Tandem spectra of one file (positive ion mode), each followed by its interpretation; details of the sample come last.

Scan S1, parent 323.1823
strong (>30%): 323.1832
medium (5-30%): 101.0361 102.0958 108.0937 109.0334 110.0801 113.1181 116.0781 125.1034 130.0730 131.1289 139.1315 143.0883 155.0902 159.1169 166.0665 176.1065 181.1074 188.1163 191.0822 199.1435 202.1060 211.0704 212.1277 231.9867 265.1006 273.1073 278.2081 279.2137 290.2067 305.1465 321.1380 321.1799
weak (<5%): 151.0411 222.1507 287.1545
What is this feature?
Ion formula probably C16H28NaO5+. This ion alone may not settle the call. Retention time: 3.2 min.

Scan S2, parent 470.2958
strong (>30%): 116.0756 214.1579 229.1542 242.1514 [C11H20N3O3+]
medium (5-30%): 97.0316 126.0528 129.0668 [C5H9N2O2+] 130.0743 133.1119 143.1265 152.0614 156.1237 157.1368 163.0743 173.1363 184.0751 185.1332 [C14H17+] 196.1389 197.1316 198.1296 [C14H16N+] 199.1822 [C11H23N2O+] 203.1119 215.1365 224.1390 [C11H18N3O2+] 227.1769 [C12H23N2O2+] 229.0998 [C13H13N2O2+] 236.1504 237.0639 [C9H9N4O4+] 243.1499 [C15H19N2O+] 267.0709 284.1926 [C9H26N5O5+] 309.1336 322.1837 327.2003 327.2422 [C16H31N4O3+] 468.2309
What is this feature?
Ion formula probably C22H40N5O6+. Retention time: 3.3 min.
Candidates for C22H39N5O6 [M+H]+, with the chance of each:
- Gln-Leu-Leu-Pro, CC(C)CC(NC(=O)C(N)CCC(N)=O)C(=O)NC(CC(C)C)C(=O)N1CCCC1C(=O)O 0.20
- something else 0.80

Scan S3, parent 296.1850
strong (>30%): 278.1745 [C16H24NO3+]
medium (5-30%): 100.0501 109.0289 [C6H5O2+] 120.0837 145.1087 148.0775 [C9H10NO+] 151.0726 165.0746 175.0758 183.0682 186.0950 194.0804 195.0899 [C10H13NO3+•] 232.1044 279.1785
weak (<5%): 95.0899 131.0526 131.0886 135.0750 139.0792 145.0677 161.1339 [C12H17+] 164.0787 165.0398 165.0927 [C10H13O2+] 177.0798 179.0212 179.0779 184.1080 187.1531 188.0815 196.0932 235.1312 245.1516 262.1858 290.0927
Which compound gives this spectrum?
Likely formula C16H25NO4 ([M+H]+, ion C16H26NO4+). Retention time: 3.4 min.

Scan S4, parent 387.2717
strong (>30%): 178.1210 [C9H17NNaO+] 205.1315 [C10H18N2NaO+]
medium (5-30%): 102.0953 112.0477 120.0865 130.0554 139.0248 [C4H3N4O2+] 141.0751 143.0900 158.0153 166.0540 169.1362 173.0963 [C12H13O+] 179.1296 [C9H15N4+] 184.0872 [C11H10N3+] 185.1002 187.1117 191.1076 [C12H15O2+] 197.1285 199.0417 201.1645 [C15H21+] 205.0841 206.1434 212.1115 226.0936 229.0555 232.9822 234.0938 237.0968 245.1457 258.1619 261.1304 268.0536 302.1758 305.1783 331.6986
What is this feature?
Composition C20H36N4NaO2+; not identified further. This scan alone may not settle the call. Retention time: 3.5 min.

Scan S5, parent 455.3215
strong (>30%): 199.1819 [C11H23N2O+] 227.1770 [C12H23N2O2+] 229.1570 [C11H21N2O3+]
medium (5-30%): 116.0722 [C5H10NO2+] 132.1067 138.0593 144.0746 145.1055 149.0622 157.1025 [C12H13+] 167.0701 168.0647 175.1167 183.1497 [C10H19N2O+] 184.0750 185.1660 [C10H21N2O+] 193.0070 195.1236 [C8H19O5+] 199.1180 200.1797 204.0850 210.1136 [C11H16NO3+] 211.0179 211.1040 [C5H15N4O5+] 211.1435 228.1752 [C16H22N+] 230.1618 245.1883 [C12H25N2O3+] 277.0656 313.1261 355.2057 363.1166 389.1256 408.2188 435.1335 453.2541
Best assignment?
Ion formula probably C23H43N4O5+. Retention time: 3.5 min.
Candidates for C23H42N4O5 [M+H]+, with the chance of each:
- Ile-Ile-Ile-Pro, CCC(C)C(N)C(=O)NC(C(=O)NC(C(=O)N1CCCC1C(=O)O)C(C)CC)C(C)CC 0.20
- CC(C)CC(N)C(=O)NC(CC(C)C)C(=O)NC(CC(C)C)C(=O)N1CCCC1C(=O)O 0.03
- something else 0.77

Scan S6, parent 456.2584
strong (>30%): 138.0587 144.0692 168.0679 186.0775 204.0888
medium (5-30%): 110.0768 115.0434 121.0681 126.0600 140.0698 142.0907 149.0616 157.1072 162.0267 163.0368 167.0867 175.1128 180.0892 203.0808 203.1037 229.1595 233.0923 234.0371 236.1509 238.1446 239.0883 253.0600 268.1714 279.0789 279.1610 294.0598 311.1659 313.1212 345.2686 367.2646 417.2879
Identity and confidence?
Likely formula C23H37NO8 ([M+H]+, ion C23H38NO8+). Much of the strong signal is not assigned to this ion. Retention time: 3.7 min.

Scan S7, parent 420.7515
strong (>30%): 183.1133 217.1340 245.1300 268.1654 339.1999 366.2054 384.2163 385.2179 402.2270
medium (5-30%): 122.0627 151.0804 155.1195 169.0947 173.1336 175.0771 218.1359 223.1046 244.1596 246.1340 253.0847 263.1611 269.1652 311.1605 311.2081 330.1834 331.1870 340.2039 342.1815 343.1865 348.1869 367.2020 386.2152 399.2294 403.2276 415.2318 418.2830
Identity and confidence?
Small ions: 173.1336 C13H17+, 155.1195 C8H15N2O+. No formula scored well. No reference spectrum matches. Retention time: 3.8 min.

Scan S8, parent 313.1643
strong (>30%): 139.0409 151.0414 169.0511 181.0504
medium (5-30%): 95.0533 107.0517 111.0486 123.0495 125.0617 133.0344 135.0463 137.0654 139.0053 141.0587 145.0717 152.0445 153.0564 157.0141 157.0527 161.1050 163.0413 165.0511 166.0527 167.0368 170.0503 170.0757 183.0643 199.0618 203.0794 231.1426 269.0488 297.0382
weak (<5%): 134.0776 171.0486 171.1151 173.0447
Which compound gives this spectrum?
Likely formula C16H24O6 ([M+H]+, ion C16H25O6+). Much of the strong signal is not assigned to this ion. Retention time: 3.9 min.

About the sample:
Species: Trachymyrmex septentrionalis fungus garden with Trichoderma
Instrument: impact
Extract: dichloromethane-methanol 2:1
Material: fungus garden
Treatment: Trichoderma sp. JKS1879
Title: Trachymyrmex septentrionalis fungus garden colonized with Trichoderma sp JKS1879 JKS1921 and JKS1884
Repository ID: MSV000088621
